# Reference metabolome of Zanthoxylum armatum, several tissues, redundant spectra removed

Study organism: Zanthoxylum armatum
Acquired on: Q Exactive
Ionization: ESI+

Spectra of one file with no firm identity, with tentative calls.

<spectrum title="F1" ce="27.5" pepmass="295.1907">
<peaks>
  <p mz="67.0551" intensity="7.7" label="C5H7+"/>
  <p mz="79.0550" intensity="7.4" label="C6H7+"/>
  <p mz="81.0707" intensity="30.8" label="C6H9+"/>
  <p mz="95.0862" intensity="7.2" label="C7H11+"/>
  <p mz="109.0653" intensity="12.2" label="C7H9O+"/>
  <p mz="111.0445" intensity="9.9" label="C6H7O2+"/>
  <p mz="137.0599" intensity="100.0" label="C8H9O2+"/>
  <p mz="231.1749" intensity="8.6" label="C16H23O+ loss of CH2O2 + H2O"/>
  <p mz="249.1851" intensity="12.2" label="C16H25O2+ loss of CH2O2"/>
  <p mz="277.1804" intensity="53.5" label="C17H25O3+ loss of H2O"/>
</peaks>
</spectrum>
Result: Likely formula C17H26O4 ([M+H]+, ion C17H27O4+).

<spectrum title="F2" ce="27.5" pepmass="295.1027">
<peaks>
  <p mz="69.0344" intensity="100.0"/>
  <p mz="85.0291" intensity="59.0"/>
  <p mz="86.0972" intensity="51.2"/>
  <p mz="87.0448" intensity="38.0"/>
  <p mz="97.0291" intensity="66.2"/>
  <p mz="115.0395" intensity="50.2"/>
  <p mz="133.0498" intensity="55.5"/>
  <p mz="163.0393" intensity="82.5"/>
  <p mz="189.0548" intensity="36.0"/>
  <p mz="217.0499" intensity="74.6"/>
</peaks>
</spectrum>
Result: Precursor loses C6H10O5 to 133.0498, C6H12O6 to 115.0395. By mass alone: 133.0498 C5H9O4+, 115.0395 C5H7O3+, 97.0291 C5H5O2+, 87.0448 C4H7O2+, 86.0972 C5H12N+, 85.0291 C4H5O2+. Possible markers: 86.0972 (leucine or isoleucine immonium).

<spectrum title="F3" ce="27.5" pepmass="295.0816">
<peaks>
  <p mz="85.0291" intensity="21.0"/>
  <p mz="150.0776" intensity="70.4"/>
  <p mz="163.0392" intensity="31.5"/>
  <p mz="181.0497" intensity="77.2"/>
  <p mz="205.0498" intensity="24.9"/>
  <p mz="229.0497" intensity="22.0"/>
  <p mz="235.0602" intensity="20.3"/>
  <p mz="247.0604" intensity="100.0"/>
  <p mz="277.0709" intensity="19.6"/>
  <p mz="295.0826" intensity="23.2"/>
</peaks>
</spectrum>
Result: Precursor loses H2O to 277.0709, C2H4O2 to 235.0602, C5H8O4 to 163.0392. By mass alone: 150.0776 C6H8N5+, 85.0291 C4H5O2+.

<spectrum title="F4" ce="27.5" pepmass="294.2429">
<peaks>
  <p mz="55.0552" intensity="12.6" label="C4H7+"/>
  <p mz="67.0551" intensity="39.0" label="C5H7+"/>
  <p mz="72.0816" intensity="24.4" label="C4H10N+"/>
  <p mz="79.0550" intensity="21.0" label="C6H7+"/>
  <p mz="81.0706" intensity="24.7" label="C6H9+"/>
  <p mz="93.0705" intensity="23.5" label="C7H9+"/>
  <p mz="95.0861" intensity="51.9" label="C7H11+"/>
  <p mz="107.0860" intensity="14.6" label="C8H11+"/>
  <p mz="121.1015" intensity="25.5" label="C9H13+"/>
  <p mz="276.2325" intensity="100.0" label="C18H30NO+ loss of H2O"/>
</peaks>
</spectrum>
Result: Likely formula C18H31NO2 ([M+H]+, ion C18H32NO2+).

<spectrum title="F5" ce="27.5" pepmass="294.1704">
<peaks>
  <p mz="70.0660" intensity="4.0" label="C4H8N+"/>
  <p mz="72.0816" intensity="2.8" label="C4H10N+"/>
  <p mz="84.0816" intensity="3.9" label="C5H10N+"/>
  <p mz="107.0861" intensity="3.1" label="C8H11+"/>
  <p mz="122.0604" intensity="5.6" label="C7H8NO+"/>
  <p mz="140.0708" intensity="25.2" label="C7H10NO2+"/>
  <p mz="168.0658" intensity="20.7" label="C8H10NO3+"/>
  <p mz="211.1208" intensity="4.1" label="C11H17NO3+•"/>
  <p mz="252.1597" intensity="21.7" label="C14H22NO3+ loss of C2H2O"/>
  <p mz="294.1703" intensity="100.0" label="precursor"/>
</peaks>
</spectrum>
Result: Tentative composition C16H24NO4+.

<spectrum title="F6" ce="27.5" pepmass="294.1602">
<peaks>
  <p mz="91.0549" intensity="4.4" label="C7H7+"/>
  <p mz="106.0656" intensity="8.2" label="C7H8N+ (*c1ccccc1NC)"/>
  <p mz="116.0498" intensity="6.0" label="C8H6N+ (*c1c[nH]c2ccccc12)"/>
  <p mz="134.0602" intensity="100.0" label="C8H8NO+ (*C(=O)c1ccccc1NC)"/>
  <p mz="137.0598" intensity="5.6"/>
  <p mz="294.1601" intensity="11.1" label="precursor"/>
</peaks>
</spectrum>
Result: Likely N-[2-(1H-indol-3-yl)ethyl]-2-(methylamino)benzamide, CNc1ccccc1C(=O)NCCc1c[nH]c2ccccc12 (C18H19N3O, [M+H]+). Likely class: Indoles and derivatives.
Possible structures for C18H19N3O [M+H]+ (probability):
  N-[2-(1H-indol-3-yl)ethyl]-2-(methylamino)benzamide, CNc1ccccc1C(=O)NCCc1c[nH]c2ccccc12 0.79
  other 0.21

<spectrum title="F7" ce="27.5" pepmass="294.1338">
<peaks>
  <p mz="58.0660" intensity="43.3" label="C3H8N+"/>
  <p mz="88.0400" intensity="16.5" label="C3H6NO2+"/>
  <p mz="121.0288" intensity="29.3" label="C7H5O2+"/>
  <p mz="124.0760" intensity="9.5" label="C7H10NO+"/>
  <p mz="137.0600" intensity="6.5" label="C8H9O2+"/>
  <p mz="189.0912" intensity="6.8" label="C12H13O2+"/>
  <p mz="203.0706" intensity="8.9" label="C12H11O3+ loss of C3H9NO2"/>
  <p mz="217.0862" intensity="6.1" label="C13H13O3+ loss of C2H7NO2"/>
  <p mz="248.1284" intensity="24.5" label="C14H18NO3+ loss of CH2O2"/>
  <p mz="294.1333" intensity="100.0" label="precursor"/>
</peaks>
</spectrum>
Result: Likely formula C15H19NO5 ([M+H]+, ion C15H20NO5+).

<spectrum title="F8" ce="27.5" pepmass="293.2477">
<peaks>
  <p mz="55.0551" intensity="11.6" label="C4H7+"/>
  <p mz="67.0551" intensity="90.4" label="C5H7+"/>
  <p mz="79.0550" intensity="16.2" label="C6H7+"/>
  <p mz="81.0706" intensity="100.0" label="C6H9+"/>
  <p mz="93.0706" intensity="16.7" label="C7H9+"/>
  <p mz="95.0862" intensity="86.2" label="C7H11+"/>
  <p mz="107.0859" intensity="14.4" label="C8H11+"/>
  <p mz="109.1016" intensity="33.0" label="C8H13+"/>
  <p mz="123.1173" intensity="21.6" label="C9H15+"/>
  <p mz="293.2468" intensity="21.9" label="precursor"/>
</peaks>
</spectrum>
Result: Tentatively the lipid FA 18:3 methyl ester (C19H32O2, [M+H]+).

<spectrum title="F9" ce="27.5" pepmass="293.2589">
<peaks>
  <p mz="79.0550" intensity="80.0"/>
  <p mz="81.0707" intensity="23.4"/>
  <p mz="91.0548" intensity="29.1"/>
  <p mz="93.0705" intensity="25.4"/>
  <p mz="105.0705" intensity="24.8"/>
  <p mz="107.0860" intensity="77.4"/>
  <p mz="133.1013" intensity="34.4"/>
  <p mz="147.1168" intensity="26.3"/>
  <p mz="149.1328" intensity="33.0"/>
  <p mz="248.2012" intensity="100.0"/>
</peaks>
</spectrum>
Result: Precursor loses C2H7N to 248.2012. By mass alone: 149.1328 C11H17+, 147.1168 C11H15+, 133.1013 C10H13+, 107.0860 C8H11+, 105.0705 C8H9+, 93.0705 C7H9+, 91.0548 C7H7+. Possible markers: 91.0548 (benzyl or tropylium). Tentative formulas, best first: C18H33N2O+, score 0.47. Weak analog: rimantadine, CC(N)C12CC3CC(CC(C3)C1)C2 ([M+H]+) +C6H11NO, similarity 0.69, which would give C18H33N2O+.

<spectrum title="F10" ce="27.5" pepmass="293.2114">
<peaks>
  <p mz="67.0551" intensity="31.2" label="C5H7+"/>
  <p mz="69.0707" intensity="22.7" label="C5H9+"/>
  <p mz="79.0550" intensity="17.9" label="C6H7+"/>
  <p mz="81.0706" intensity="30.5" label="C6H9+"/>
  <p mz="91.0549" intensity="17.6" label="C7H7+"/>
  <p mz="93.0705" intensity="23.3" label="C7H9+"/>
  <p mz="95.0862" intensity="19.3" label="C7H11+"/>
  <p mz="105.0703" intensity="22.0" label="C8H9+"/>
  <p mz="275.2000" intensity="100.0"/>
  <p mz="293.2108" intensity="30.6" label="precursor"/>
</peaks>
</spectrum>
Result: Composition C18H29O3+; not identified further.
Possible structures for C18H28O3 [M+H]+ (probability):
  FA 18:4+1O, CCC=CCC1C(=O)C=CC1CCCCCCCC(=O)O 0.17
  10-OPDA, CCC=CCC1C=CC(=O)C1CCCCCCCC(=O)O 0.05
  other 0.78

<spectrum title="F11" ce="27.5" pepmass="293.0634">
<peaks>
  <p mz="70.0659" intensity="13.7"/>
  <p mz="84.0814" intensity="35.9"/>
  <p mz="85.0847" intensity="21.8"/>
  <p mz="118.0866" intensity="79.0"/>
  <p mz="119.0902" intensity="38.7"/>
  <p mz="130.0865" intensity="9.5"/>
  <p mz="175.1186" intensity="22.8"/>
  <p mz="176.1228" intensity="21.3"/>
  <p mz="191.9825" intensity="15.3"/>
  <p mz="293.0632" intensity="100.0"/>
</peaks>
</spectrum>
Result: By mass alone: 130.0865 C6H12NO2+, 118.0866 C5H12NO2+, 84.0814 C5H10N+. Possible markers: 84.0814 (lysine or pipecolate immonium).

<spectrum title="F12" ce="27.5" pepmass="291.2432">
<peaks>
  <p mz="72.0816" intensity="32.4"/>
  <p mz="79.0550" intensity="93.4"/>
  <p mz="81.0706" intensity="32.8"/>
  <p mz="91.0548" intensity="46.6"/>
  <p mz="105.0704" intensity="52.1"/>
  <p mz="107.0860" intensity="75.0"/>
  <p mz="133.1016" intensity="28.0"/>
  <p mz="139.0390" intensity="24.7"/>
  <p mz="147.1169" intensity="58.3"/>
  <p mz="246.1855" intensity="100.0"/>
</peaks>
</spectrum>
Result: Precursor loses C2H7N to 246.1855. Tentative formulas, best first: C18H31N2O+, score 0.56. Top candidate: [M+H]+ of C18H30N2O. Assuming C18H31N2O+: main product ions: 246.1855 C16H24NO+, 147.1169 C11H15+, 133.1016 C10H13+, 107.0860 C8H11+, 105.0704 C8H9+, 91.0548 C7H7+, 81.0706 C6H9+, 79.0550 C6H7+, 72.0816 C4H10N+.

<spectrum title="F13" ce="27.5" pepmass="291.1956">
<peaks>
  <p mz="67.0551" intensity="6.3" label="C5H7+"/>
  <p mz="69.0707" intensity="45.4" label="C5H9+"/>
  <p mz="83.0499" intensity="9.8" label="C5H7O+"/>
  <p mz="93.0705" intensity="31.9" label="C7H9+"/>
  <p mz="97.0654" intensity="19.8" label="C6H9O+"/>
  <p mz="107.0860" intensity="32.1" label="C8H11+"/>
  <p mz="109.1016" intensity="19.7" label="C8H13+"/>
  <p mz="135.1170" intensity="13.0" label="C10H15+"/>
  <p mz="153.1275" intensity="100.0" label="C10H17O+"/>
  <p mz="291.1956" intensity="16.8" label="precursor"/>
</peaks>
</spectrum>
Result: Likely formula C18H26O3 ([M+H]+, ion C18H27O3+).

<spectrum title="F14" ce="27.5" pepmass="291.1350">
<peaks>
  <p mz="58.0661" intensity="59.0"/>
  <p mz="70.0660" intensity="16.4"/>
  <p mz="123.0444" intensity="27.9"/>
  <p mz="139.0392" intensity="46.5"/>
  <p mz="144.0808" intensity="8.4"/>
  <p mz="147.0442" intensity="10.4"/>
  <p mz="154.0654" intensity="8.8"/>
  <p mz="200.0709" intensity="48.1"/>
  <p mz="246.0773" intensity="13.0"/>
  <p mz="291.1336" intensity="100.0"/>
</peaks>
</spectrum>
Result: Precursor loses C2H7N to 246.0773, C3H9NO2 to 200.0709. By mass alone: 144.0808 C10H10N+, 139.0392 C7H7O3+, 123.0444 C7H7O2+.

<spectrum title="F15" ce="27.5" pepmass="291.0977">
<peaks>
  <p mz="130.0654" intensity="100.0" label="C9H8N+"/>
  <p mz="132.0810" intensity="32.9" label="C9H10N+"/>
  <p mz="146.0602" intensity="20.4" label="C9H8NO+"/>
  <p mz="159.0920" intensity="87.2" label="C10H11N2+"/>
  <p mz="170.0603" intensity="31.1" label="C11H8NO+"/>
  <p mz="184.0760" intensity="17.9" label="C12H10NO+"/>
  <p mz="185.0712" intensity="44.1" label="C11H9N2O+"/>
  <p mz="188.0708" intensity="38.0" label="C11H10NO2+"/>
  <p mz="227.0817" intensity="45.7" label="C13H11N2O2+ loss of CH2O2 + H2O"/>
  <p mz="245.0924" intensity="100.0" label="C13H13N2O3+ loss of CH2O2"/>
</peaks>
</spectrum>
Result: Tentatively Malonyltryptophan, O=C(O)CC(=O)NC(Cc1c[nH]c2ccccc12)C(=O)O (C14H14N2O5, [M+H]+). Likely class: Carboxylic acids and derivatives.
Possible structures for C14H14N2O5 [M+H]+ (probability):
  Malonyltryptophan, O=C(O)CC(=O)NC(Cc1c[nH]c2ccccc12)C(=O)O 0.68
  other 0.32
